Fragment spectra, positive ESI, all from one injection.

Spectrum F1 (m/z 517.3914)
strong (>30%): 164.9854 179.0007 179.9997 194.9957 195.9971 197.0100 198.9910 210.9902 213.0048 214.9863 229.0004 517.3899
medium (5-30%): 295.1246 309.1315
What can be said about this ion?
Not annotated. Observed at 15.1 min.

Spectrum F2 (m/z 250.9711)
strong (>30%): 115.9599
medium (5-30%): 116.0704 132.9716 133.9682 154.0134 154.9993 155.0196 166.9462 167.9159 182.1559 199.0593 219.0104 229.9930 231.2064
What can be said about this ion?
No confident match or formula. Observed at 12.2 min.

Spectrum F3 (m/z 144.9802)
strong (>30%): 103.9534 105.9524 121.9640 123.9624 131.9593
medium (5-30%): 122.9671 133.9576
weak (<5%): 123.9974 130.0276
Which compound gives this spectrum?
Likely inorganic or metal-containing ion. Estimated probability 0.80. Observed at 14.5 min.

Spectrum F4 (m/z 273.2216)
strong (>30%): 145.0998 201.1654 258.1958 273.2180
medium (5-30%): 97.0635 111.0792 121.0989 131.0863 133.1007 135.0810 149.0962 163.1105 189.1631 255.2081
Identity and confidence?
Ion C19H29O+, likely [M+H]+ of C19H28O; structure open. Estimated probability 0.84. Observed at 10.7 min.
Annotated peaks: 97.0635 C6H9O+ | 111.0792 C7H11O+ | 131.0863 C10H11+ | 133.1007 C10H13+ | 135.0810 C9H11O+ | 145.0998 C11H13+ | 149.0962 C10H13O+ | 163.1105 C11H15O+ | 189.1631 C14H21+ (C5H8O lost) | 255.2081 C19H27+ (H2O lost) | 273.2180 precursor

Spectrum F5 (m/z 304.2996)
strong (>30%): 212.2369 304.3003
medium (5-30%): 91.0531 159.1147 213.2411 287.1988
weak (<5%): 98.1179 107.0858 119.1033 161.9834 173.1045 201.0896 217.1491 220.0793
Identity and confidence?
Ion formula C21H38N+; adduct and structure open. Class: Benzene and substituted derivatives. This scan alone may not settle the call. Estimated probability 0.97. Observed at 14.3 min.
Annotated peaks: 91.0531 C7H7+ | 107.0858 C8H11+ | 212.2369 C14H30N+ (C7H8 lost) | 304.3003 precursor

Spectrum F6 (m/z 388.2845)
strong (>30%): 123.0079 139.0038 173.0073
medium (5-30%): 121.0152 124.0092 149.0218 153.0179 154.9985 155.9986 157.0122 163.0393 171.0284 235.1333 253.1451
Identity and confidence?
Tentative composition C24H38NO3+. Some main peaks are unassigned, so the spectrum may be mixed. Observed at 16.9 min.

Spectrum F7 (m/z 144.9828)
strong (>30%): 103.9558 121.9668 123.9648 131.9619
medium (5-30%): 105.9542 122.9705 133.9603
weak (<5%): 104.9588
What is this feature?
Likely inorganic or metal-containing ion. Estimated probability 0.80. Observed at 15.0 min.

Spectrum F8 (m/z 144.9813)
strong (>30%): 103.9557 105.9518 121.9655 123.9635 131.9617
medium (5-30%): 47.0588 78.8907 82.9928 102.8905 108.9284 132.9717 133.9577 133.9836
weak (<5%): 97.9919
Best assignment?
Likely inorganic or metal-containing ion. Estimated probability 0.80. Observed at 17.9 min.

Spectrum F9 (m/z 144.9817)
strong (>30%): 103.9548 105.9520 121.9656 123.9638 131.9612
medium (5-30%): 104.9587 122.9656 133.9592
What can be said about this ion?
Likely inorganic or metal-containing ion. Estimated probability 0.80. Observed at 18.4 min.

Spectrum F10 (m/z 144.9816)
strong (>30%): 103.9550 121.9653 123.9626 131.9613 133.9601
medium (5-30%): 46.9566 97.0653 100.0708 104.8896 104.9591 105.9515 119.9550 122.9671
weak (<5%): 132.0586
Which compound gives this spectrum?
Likely inorganic or metal-containing ion. Estimated probability 0.80. Observed at 12.0 min.

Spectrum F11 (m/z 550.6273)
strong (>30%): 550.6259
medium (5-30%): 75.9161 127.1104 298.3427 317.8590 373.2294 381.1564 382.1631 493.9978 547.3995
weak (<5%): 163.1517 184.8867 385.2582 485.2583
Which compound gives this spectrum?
Tentative composition C38H80N+. Observed at 10.7 min.

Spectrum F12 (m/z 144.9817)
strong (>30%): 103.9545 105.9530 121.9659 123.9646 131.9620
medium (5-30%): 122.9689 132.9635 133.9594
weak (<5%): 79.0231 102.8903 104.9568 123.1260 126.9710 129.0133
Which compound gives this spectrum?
Likely inorganic or metal-containing ion. Estimated probability 0.80. Observed at 11.5 min.

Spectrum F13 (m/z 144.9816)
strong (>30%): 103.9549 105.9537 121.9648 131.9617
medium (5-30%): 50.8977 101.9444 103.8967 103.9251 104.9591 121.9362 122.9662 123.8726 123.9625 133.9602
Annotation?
Likely inorganic or metal-containing ion. Estimated probability 0.80. Observed at 13.8 min.

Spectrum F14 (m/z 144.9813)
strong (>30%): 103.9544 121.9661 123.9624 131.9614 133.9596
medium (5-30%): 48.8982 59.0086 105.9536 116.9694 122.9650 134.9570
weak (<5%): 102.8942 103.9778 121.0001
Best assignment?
Likely inorganic or metal-containing ion. Estimated probability 0.80. Observed at 13.9 min.

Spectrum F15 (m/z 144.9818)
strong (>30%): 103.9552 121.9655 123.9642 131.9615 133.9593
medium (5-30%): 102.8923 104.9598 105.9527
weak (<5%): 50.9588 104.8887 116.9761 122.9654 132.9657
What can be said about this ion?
Likely inorganic or metal-containing ion. Estimated probability 0.80. Observed at 19.5 min.

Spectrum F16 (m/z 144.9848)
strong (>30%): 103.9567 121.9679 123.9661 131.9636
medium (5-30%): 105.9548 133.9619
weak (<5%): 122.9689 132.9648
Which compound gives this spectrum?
Likely inorganic or metal-containing ion. Estimated probability 0.80. Observed at 19.0 min.

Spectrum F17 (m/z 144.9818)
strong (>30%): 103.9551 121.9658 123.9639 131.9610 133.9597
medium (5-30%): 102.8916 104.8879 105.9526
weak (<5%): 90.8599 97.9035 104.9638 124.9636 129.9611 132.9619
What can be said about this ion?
Likely inorganic or metal-containing ion. Estimated probability 0.80. Observed at 15.5 min.

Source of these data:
MS platform: maXis
Run type: blank
Method: aqueous extract, maXis
Dataset: Human dataset
